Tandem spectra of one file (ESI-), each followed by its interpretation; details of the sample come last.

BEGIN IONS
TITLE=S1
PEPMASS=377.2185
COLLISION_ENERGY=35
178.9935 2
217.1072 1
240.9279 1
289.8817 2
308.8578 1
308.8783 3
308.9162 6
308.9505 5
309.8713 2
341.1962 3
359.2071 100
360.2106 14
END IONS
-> Tentative composition C18H33O8-.
Annotated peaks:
359.2071 C18H31O7- (H2O lost)

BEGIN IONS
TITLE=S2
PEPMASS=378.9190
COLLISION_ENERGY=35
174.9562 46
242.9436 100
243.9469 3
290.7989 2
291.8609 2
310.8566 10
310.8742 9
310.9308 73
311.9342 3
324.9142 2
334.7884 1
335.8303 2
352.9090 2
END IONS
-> Reads as inorganic or metal-containing ion.

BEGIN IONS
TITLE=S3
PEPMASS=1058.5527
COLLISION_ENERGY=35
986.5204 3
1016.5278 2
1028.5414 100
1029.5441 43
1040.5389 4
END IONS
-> [M-H]- of C50H73N15O11; probably Bradykinin, N=C(N)NCCCC(N)C(=O)N1CCCC1C(=O)N1CCCC1C(=O)NCC(=O)NC(Cc1ccccc1)C(=O)NC(CO)C(=O)N1CCCC1C(=O)NC(Cc1ccccc1)C(=O)NC(CCCNC(=N)N)C(=O)O or a near isomer. Likely class: Polypeptides.
Annotated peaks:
1028.5414 C49H70N15O10- (CH2O lost)
Structure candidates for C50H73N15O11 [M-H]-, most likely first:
Bradykinin, N=C(N)NCCCC(N)C(=O)N1CCCC1C(=O)N1CCCC1C(=O)NCC(=O)NC(Cc1ccccc1)C(=O)NC(CO)C(=O)N1CCCC1C(=O)NC(Cc1ccccc1)C(=O)NC(CCCNC(=N)N)C(=O)O (73%)
other (27%)

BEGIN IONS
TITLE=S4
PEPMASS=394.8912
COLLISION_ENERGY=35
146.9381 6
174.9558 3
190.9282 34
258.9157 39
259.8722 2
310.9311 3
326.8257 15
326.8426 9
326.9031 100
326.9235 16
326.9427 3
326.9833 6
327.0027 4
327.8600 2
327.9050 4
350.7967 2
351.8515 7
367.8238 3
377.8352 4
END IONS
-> Reads as inorganic or metal-containing ion.

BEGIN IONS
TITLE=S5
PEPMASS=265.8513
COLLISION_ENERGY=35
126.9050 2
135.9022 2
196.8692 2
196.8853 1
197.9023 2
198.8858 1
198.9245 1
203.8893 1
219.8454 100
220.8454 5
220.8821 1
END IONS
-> Reads as inorganic or metal-containing ion.

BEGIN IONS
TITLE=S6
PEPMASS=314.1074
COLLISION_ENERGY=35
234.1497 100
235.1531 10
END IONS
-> Likely formula C14H21NO5S ([M-H]-, ion C14H20NO5S-).
Annotated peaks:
234.1497 C14H20NO2- (SO3 lost)
Structure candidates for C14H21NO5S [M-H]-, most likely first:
CNCC1CCCCC1(O)c1cccc(OS(=O)(=O)O)c1 (49%)
other (51%)

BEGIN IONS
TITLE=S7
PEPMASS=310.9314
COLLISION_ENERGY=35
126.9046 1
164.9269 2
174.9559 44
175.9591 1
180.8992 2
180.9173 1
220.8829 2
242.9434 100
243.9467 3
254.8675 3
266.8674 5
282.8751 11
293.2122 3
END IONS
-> Reads as inorganic or metal-containing ion.

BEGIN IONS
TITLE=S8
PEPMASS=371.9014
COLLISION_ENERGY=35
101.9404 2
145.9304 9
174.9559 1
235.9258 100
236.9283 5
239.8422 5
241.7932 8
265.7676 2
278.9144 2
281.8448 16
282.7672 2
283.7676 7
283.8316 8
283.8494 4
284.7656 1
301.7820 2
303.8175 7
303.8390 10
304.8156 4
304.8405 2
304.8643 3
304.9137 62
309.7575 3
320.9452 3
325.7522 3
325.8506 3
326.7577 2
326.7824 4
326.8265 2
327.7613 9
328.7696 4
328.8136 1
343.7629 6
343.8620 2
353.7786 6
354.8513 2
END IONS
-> Reads as inorganic or metal-containing ion.

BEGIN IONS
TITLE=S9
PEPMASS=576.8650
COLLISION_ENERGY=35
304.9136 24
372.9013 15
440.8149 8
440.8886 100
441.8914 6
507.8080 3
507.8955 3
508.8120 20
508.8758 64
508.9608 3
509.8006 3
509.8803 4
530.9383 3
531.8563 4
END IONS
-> Reads as inorganic or metal-containing ion.

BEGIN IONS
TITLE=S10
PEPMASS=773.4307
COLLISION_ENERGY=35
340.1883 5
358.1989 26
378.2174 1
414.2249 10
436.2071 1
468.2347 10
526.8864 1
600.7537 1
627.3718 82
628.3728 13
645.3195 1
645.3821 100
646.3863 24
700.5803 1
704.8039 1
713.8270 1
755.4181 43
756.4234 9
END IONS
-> Tentative composition C46H62ClN2O6-.
Annotated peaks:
755.4181 C46H60ClN2O5- (H2O lost)
645.3821 C40H54ClN2O3- (C6H8O3 lost)
627.3718 C40H52ClN2O2- (C6H10O4 lost)
Structure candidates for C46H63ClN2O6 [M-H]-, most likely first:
CC(C)C1=C2C3CCC4C5(C)CCC(OC(=O)CC(C)(C)C(=O)O)C(C)(C)C5CCC4(C)C3(C)CCC2(Cc2cc(O)c(-c3ccc(Cl)cn3)n2C)CC1=O (11%)
CC(C)C1=C2C3CCC4C5(C)CCC(OC(=O)CC(C)(C)C(=O)O)C(C)(C)C5CCC4(C)C3(C)CCC2(Cc2cc(=O)n(-c3ccc(Cl)cc3)n2C)CC1=O (3%)
CC(C)C1=C2C3CCC4C5(C)CCC(OC(=O)CC(C)(C)C(=O)O)C(C)(C)C5CCC4(C)C3(C)CCC2(CC2=CC(=O)C(c3ccc(Cl)cn3)N2C)CC1=O (3%)
other (83%)

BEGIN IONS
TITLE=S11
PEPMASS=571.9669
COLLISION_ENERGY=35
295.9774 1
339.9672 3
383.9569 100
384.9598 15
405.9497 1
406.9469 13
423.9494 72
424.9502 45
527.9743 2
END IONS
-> Reads as inorganic or metal-containing ion.

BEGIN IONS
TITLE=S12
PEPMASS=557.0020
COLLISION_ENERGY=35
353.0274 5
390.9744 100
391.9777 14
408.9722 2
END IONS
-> Reads as inorganic or metal-containing ion.

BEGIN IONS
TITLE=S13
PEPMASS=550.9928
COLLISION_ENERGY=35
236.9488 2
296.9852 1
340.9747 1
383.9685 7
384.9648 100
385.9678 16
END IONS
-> Reads as inorganic or metal-containing ion.

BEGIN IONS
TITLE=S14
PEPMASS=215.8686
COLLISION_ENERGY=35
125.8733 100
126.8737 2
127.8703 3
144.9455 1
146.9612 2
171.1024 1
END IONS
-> Reads as inorganic or metal-containing ion.

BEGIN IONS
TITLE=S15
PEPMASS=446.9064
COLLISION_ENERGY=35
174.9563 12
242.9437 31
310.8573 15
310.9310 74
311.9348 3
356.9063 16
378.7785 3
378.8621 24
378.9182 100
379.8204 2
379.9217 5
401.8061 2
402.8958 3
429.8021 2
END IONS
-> Reads as inorganic or metal-containing ion.

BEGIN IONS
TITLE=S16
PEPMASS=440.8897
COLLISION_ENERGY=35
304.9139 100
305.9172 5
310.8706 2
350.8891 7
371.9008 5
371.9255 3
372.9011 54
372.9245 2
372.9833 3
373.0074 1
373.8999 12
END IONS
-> Reads as inorganic or metal-containing ion.
